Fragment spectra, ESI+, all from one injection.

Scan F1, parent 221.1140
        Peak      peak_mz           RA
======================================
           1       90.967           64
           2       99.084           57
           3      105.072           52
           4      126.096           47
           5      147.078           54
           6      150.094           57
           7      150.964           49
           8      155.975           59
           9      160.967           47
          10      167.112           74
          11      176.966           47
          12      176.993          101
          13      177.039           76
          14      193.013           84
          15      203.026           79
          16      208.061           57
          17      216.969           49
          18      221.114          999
Composition C11H18NaO3+; not identified further. Another ion of the same compound would help confirm this. Eluted at 5.2 min.

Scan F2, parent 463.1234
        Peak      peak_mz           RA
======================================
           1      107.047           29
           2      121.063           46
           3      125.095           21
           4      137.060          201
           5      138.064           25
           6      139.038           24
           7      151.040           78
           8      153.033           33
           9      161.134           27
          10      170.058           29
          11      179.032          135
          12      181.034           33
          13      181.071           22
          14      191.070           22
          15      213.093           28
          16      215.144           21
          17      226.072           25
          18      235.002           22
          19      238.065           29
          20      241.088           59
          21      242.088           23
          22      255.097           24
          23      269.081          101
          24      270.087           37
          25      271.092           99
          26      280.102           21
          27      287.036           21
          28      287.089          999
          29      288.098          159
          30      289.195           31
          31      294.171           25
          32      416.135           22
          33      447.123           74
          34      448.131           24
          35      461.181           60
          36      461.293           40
Losses from the precursor: C6H8O6 to 287.089. Tentative formulas, best first: C23H19N4O7+ (score 0.10, explains 81%). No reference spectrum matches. Eluted at 5.2 min.

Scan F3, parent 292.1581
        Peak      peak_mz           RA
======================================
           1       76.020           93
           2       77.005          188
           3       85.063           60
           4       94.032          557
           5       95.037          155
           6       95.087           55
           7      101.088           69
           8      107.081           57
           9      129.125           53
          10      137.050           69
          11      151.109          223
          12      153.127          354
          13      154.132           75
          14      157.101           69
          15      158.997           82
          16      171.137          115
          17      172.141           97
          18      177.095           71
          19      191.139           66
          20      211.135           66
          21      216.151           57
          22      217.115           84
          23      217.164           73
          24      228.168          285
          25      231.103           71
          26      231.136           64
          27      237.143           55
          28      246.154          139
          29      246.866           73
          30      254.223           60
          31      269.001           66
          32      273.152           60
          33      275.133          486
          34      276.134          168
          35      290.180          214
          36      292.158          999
Tentative formulas, best first: C13H26NO4S+ (score 0.76, explains 59%). If right, neutral C13H25NO4S, [M+H]+. Assuming C13H26NO4S+: main product ions: 275.133 C13H23O4S+, 246.154 C12H24NO2S+, 231.103 C11H19O3S+, 211.135 C12H19O3+, 177.095 C8H17O2S+, 171.137 C10H19O2+, 157.101 C12H13+, 153.127 C10H17O+, 94.032 C2H8NOS+, 77.005 C2H5OS+, 76.020 C2H6NS+. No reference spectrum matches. Eluted at 5.2 min.

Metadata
Sample origin: Mus musculus
MS platform: Bruker impact HD (Q-TOF)
Preparation in this study: Tissue and biofluid extracts analysed by LC-MS/MS on a Bruker impact HD Q-TOF.
Study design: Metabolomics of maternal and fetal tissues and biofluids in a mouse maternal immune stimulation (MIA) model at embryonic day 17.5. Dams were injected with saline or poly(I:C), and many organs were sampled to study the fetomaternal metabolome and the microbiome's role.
Sample metadata: treatment: poly(I:C) (maternal immune stimulation); time: embryonic day 17.5; material: urine
Data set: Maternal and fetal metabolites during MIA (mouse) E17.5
Tags: Microbiome, pregnancy, fetomaternal
MassIVE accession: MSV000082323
